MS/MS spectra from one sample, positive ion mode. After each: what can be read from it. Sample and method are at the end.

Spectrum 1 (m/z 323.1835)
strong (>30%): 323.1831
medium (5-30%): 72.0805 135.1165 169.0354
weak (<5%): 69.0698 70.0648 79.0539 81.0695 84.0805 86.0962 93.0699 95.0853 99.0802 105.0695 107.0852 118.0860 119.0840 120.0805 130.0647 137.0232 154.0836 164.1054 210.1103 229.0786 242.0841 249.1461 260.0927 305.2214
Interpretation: Low-mass fragments fit 135.1165 C10H15+, 130.0647 C9H8N+, 120.0805 C8H10N+, 118.0860 C5H12NO2+, 107.0852 C8H11+, 105.0695 C8H9+, 99.0802 C6H11O+, 95.0853 C7H11+, 93.0699 C7H9+, 86.0962 C5H12N+, 84.0805 C5H10N+, 81.0695 C6H9+, 79.0539 C6H7+, 72.0805 C4H10N+, 70.0648 C4H8N+, 69.0698 C5H9+. tR 6.2 min.

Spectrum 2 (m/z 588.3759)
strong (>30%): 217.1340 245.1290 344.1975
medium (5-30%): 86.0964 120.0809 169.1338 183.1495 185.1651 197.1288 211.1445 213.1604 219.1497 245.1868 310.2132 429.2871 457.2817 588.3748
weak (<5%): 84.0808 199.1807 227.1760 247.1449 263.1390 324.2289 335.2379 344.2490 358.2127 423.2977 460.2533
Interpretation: [M+H]+ of C31H49N5O6; a weak lead is CCC(C)C(NC(=O)C1CCCN1C(=O)C(N)Cc1ccccc1)C(=O)NC(CC(C)C)C(=O)NC(C(=O)O)C(C)C or something close to it. Class: Polypeptides. tR 6.2 min.
Peaks: 84.0808 C5H10N+ | 86.0964 C5H12N+ | 120.0809 C8H10N+ | 169.1338 C9H17N2O+ | 183.1495 C10H19N2O+ | 185.1651 C10H21N2O+ | 197.1288 C10H17N2O2+ | 199.1807 C11H23N2O+ | 211.1445 C11H19N2O2+ | 213.1604 C11H21N2O2+ | 217.1340 C13H17N2O+ | 219.1497 C13H19N2O+ | 245.1290 C14H17N2O2+ | 245.1868 C12H25N2O3+ | 310.2132 C16H28N3O3+ | 344.1975 C19H26N3O3+ | 429.2871 C24H37N4O3+ | 457.2817 C25H37N4O4+ | 588.3748 C31H50N5O6+ (precursor)

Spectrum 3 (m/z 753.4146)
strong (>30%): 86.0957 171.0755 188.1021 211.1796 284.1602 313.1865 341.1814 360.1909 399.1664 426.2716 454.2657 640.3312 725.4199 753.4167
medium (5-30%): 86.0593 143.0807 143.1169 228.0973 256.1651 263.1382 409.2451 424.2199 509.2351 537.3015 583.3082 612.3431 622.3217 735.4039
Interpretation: Precursor loses H2O to 735.4039, CO to 725.4199. tR 6.2 min.

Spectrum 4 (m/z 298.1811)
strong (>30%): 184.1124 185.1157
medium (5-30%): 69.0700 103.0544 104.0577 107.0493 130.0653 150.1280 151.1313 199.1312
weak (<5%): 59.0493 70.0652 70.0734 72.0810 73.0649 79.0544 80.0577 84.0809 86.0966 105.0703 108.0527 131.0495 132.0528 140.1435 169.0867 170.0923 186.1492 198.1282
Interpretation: Best ion formula, uncertain: C19H24NO2+. Some main peaks are unassigned, so the spectrum may be mixed. tR 6.2 min.

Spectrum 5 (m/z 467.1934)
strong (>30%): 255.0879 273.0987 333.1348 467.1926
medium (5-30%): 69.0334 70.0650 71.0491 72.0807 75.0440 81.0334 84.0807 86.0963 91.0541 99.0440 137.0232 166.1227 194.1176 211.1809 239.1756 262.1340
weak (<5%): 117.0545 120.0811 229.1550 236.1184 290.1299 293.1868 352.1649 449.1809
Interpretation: [M+H]+ of C24H26N4O6; a weak lead is Cc1cc2nc3c(=O)n(Cc4ccccc4)c(=O)nc-3n(CC(O)C(O)C(O)CO)c2cc1C or something close to it. Class: Pteridines and derivatives. tR 6.2 min.
Ranked candidates for C24H26N4O6 [M+H]+: Cc1cc2nc3c(=O)n(Cc4ccccc4)c(=O)nc-3n(CC(O)C(O)C(O)CO)c2cc1C, p=41% | other, p=59%
Peaks: 69.0334 C4H5O+ | 70.0650 C4H8N+ | 71.0491 C4H7O+ | 72.0807 C4H10N+ | 75.0440 C3H7O2+ | 81.0334 C5H5O+ | 84.0807 C5H10N+ | 86.0963 C5H12N+ | 91.0541 C7H7+ | 99.0440 C5H7O2+ | 137.0232 C7H5O3+ | 166.1227 C10H16NO+ | 194.1176 C11H16NO2+ | 236.1184 C15H14N3+ | 255.0879 C13H11N4O2+ | 262.1340 C17H16N3+ | 273.0987 C13H13N4O3+ | 467.1926 C24H27N4O6+ (precursor)

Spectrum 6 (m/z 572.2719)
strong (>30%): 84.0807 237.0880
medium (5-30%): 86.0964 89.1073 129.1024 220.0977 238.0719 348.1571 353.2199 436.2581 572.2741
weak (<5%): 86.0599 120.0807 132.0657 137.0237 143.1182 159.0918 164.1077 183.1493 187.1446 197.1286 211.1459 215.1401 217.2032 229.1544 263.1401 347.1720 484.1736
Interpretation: Ranked ion formulas (unconfirmed): C28H38N5O8+ 0.08. Low-mass fragments fit 129.1024 C6H13N2O+, 89.1073 C4H13N2+, 86.0964 C5H12N+, 84.0807 C5H10N+. tR 6.2 min.

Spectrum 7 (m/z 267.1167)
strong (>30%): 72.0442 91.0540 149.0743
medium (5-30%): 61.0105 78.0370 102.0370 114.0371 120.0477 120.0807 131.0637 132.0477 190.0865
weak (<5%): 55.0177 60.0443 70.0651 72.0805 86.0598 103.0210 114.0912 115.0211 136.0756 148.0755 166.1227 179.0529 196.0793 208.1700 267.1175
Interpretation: [M+H]+ of C13H18N2O2S; best candidate, uncertain: 3-[(2-phenylacetyl)amino]-N-(2-sulfanylethyl)propanamide, O=C(CCNC(=O)Cc1ccccc1)NCCS. tR 6.2 min.
Ranked candidates for C13H18N2O2S [M+H]+: 3-[(2-phenylacetyl)amino]-N-(2-sulfanylethyl)propanamide, O=C(CCNC(=O)Cc1ccccc1)NCCS, p=64% | other, p=36%
Peaks: 55.0177 C3H3O+ | 61.0105 C2H5S+ | 72.0442 C3H6NO+ | 78.0370 C2H8NS+ | 91.0540 C7H7+ | 102.0370 C4H8NS+ | 114.0371 C5H8NS+ | 120.0477 C4H10NOS+ | 120.0807 C8H10N+ | 131.0637 C5H11N2S+ | 132.0477 C5H10NOS+ | 149.0743 C5H13N2OS+ | 190.0865 C11H12NO2+ (C2H7NS lost) | 267.1175 C13H19N2O2S+ (precursor)

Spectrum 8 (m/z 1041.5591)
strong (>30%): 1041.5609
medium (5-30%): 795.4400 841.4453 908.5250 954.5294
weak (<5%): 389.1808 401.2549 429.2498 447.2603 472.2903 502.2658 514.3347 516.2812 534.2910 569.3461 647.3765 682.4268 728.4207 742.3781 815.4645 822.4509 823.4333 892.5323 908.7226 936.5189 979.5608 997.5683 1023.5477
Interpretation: Likely formula C24H39N5O7 ([2M+Na]+, ion C48H78N10NaO14+). Another ion of the same compound would help confirm this. tR 6.1 min.
Peaks: 979.5608 C47H76N10NaO11+ (CH2O3 lost) | 997.5683 C47H78N10NaO12+ (CO2 lost) | 1023.5477 C48H76N10NaO13+ (H2O lost) | 1041.5609 C48H78N10NaO14+ (precursor)

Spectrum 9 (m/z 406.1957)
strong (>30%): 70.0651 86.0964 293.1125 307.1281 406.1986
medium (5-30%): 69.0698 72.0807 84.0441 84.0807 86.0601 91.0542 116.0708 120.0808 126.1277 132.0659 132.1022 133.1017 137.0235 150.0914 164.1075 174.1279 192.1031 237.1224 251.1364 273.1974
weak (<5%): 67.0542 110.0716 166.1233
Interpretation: Low-mass fragments fit 174.1279 C12H16N+, 164.1075 C10H14NO+, 150.0914 C9H12NO+, 133.1017 C10H13+, 132.1022 C6H14NO2+, 132.0659 C5H10NO3+, 126.1277 C8H16N+, 120.0808 C8H10N+, 116.0708 C5H10NO2+, 91.0542 C7H7+, 86.0964 C5H12N+, 86.0601 C4H8NO+, 84.0807 C5H10N+, 84.0441 C4H6NO+, 72.0807 C4H10N+, 70.0651 C4H8N+, 69.0698 C5H9+. tR 6.2 min.

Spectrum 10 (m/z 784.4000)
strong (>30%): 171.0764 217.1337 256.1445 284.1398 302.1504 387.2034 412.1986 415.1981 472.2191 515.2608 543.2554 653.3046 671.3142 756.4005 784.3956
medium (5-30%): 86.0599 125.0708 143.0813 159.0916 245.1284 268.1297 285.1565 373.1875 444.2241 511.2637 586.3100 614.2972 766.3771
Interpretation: Low-mass fragments fit 171.0764 C7H11N2O3+, 159.0916 C10H11N2+, 143.0813 C6H11N2O2+, 125.0708 C6H9N2O+, 86.0599 C4H8NO+. tR 6.2 min.

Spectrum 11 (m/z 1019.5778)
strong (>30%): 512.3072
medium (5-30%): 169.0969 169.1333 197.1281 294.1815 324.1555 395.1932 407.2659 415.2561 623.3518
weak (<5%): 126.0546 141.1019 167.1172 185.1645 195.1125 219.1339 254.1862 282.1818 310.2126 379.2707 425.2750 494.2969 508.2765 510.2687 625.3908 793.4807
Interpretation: Best ion formula, uncertain: C48H79N10O14+. Another ion of the same compound would help confirm this. tR 6.2 min.
Peaks: 169.0969 C8H13N2O2+ | 169.1333 C9H17N2O+ | 197.1281 C10H17N2O2+ | 294.1815 C15H24N3O3+ | 324.1555 C15H22N3O5+

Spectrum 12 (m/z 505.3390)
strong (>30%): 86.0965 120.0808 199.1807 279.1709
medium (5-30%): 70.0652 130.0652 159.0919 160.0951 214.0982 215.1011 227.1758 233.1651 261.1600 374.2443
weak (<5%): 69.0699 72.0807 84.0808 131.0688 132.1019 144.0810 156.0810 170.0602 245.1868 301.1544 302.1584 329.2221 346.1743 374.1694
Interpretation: [M+H]+ of C27H44N4O5; a weak lead is CC(C)CC(N)C(=O)NC(CC(C)C)C(=O)NC(CC(C)C)C(=O)NC(Cc1ccccc1)C(=O)O or something close to it. Class: Polypeptides. tR 6.2 min.
Ranked candidates for C27H44N4O5 [M+H]+: CC(C)CC(N)C(=O)NC(CC(C)C)C(=O)NC(CC(C)C)C(=O)NC(Cc1ccccc1)C(=O)O, p=15% | CCC(C)C(N)C(=O)NC(C(=O)NC(C(=O)NC(Cc1ccccc1)C(=O)O)C(C)CC)C(C)CC, p=6% | other, p=79%
Peaks: 70.0652 C4H8N+ | 86.0965 C5H12N+ | 120.0808 C8H10N+ | 130.0652 C9H8N+ | 132.1019 C6H14NO2+ | 159.0919 C10H11N2+ | 170.0602 C11H8NO+ | 199.1807 C11H23N2O+ | 214.0982 C12H12N3O+ | 227.1758 C12H23N2O2+ | 233.1651 C14H21N2O+ | 245.1868 C12H25N2O3+ | 261.1600 C15H21N2O2+ | 279.1709 C15H23N2O3+ | 374.2443 C21H32N3O3+

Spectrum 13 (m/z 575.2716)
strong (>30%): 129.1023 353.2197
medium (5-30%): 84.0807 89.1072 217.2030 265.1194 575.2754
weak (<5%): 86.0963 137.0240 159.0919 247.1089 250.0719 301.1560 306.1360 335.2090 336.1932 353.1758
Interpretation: Low-mass fragments fit 129.1023 C6H13N2O+, 89.1072 C4H13N2+, 84.0807 C5H10N+. tR 6.2 min.

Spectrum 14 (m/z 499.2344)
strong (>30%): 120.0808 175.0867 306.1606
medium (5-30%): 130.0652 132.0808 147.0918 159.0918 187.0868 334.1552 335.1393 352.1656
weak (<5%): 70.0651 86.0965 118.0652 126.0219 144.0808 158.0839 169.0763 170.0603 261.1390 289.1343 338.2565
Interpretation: [M+H]+ of C29H30N4O4; a weak lead is NC(Cc1ccccc1)C(=O)NC(Cc1c[nH]c2ccccc12)C(=O)NC(Cc1ccccc1)C(=O)O or something close to it. Class: Polypeptides. tR 6.2 min.
Ranked candidates for C29H30N4O4 [M+H]+: NC(Cc1ccccc1)C(=O)NC(Cc1c[nH]c2ccccc12)C(=O)NC(Cc1ccccc1)C(=O)O, p=60% | NC(Cc1c[nH]c2ccccc12)C(=O)NC(Cc1ccccc1)C(=O)NC(Cc1ccccc1)C(=O)O, p=4% | other, p=36%
Peaks: 120.0808 C8H10N+ | 130.0652 C9H8N+ | 132.0808 C9H10N+ | 144.0808 C10H10N+ | 147.0918 C9H11N2+ | 159.0918 C10H11N2+ | 175.0867 C10H11N2O+ | 187.0868 C11H11N2O+ | 261.1390 C18H17N2+ | 306.1606 C19H20N3O+ | 334.1552 C20H20N3O2+ | 335.1393 C20H19N2O3+ | 352.1656 C20H22N3O3+

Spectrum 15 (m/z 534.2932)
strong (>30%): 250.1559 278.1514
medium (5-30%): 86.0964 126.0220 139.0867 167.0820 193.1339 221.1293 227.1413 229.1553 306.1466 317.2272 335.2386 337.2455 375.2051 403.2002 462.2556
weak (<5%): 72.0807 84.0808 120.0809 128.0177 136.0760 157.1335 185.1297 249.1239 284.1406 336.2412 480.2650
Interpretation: Low-mass fragments fit 167.0820 C8H11N2O2+, 139.0867 C7H11N2O+, 86.0964 C5H12N+. tR 6.2 min.

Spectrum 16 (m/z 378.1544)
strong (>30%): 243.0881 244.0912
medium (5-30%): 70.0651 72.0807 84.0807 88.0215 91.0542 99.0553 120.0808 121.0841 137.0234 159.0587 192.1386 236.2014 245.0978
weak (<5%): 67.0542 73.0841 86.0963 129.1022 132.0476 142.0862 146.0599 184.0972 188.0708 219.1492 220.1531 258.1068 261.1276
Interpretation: Low-mass fragments fit 120.0808 C8H10N+, 99.0553 C4H7N2O+, 91.0542 C7H7+, 84.0807 C5H10N+, 72.0807 C4H10N+, 70.0651 C4H8N+. tR 6.2 min.

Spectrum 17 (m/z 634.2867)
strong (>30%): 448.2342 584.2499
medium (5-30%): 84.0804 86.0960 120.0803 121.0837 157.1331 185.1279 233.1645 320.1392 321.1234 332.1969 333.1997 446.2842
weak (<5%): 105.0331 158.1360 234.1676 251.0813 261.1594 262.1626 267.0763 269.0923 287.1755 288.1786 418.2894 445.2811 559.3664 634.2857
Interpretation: Low-mass fragments fit 120.0803 C8H10N+, 86.0960 C5H12N+, 84.0804 C5H10N+. tR 6.1 min.

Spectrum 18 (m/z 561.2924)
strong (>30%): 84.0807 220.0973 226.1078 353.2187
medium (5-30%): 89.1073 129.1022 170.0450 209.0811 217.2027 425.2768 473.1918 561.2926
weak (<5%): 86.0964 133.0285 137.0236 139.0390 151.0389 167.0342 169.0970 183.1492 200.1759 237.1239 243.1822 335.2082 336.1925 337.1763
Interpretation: Ranked ion formulas (unconfirmed): C28H41N4O8+ 0.16. Low-mass fragments fit 170.0450 C7H8NO4+, 129.1022 C6H13N2O+, 89.1073 C4H13N2+, 84.0807 C5H10N+. tR 6.1 min.

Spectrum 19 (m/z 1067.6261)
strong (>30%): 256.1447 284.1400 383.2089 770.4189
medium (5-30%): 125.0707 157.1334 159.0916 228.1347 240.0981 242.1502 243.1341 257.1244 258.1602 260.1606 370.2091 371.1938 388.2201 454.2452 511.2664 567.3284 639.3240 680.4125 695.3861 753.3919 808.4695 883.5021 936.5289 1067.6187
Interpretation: Low-mass fragments fit 159.0916 C10H11N2+, 157.1334 C8H17N2O+, 125.0707 C6H9N2O+. tR 6.2 min.

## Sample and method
Source: Burkholderia
MS platform: Orbitrap ID-X
Run details: extract: butanol; medium: 2S4G; method: Orbitrap ID-X LC-MS/MS
Title: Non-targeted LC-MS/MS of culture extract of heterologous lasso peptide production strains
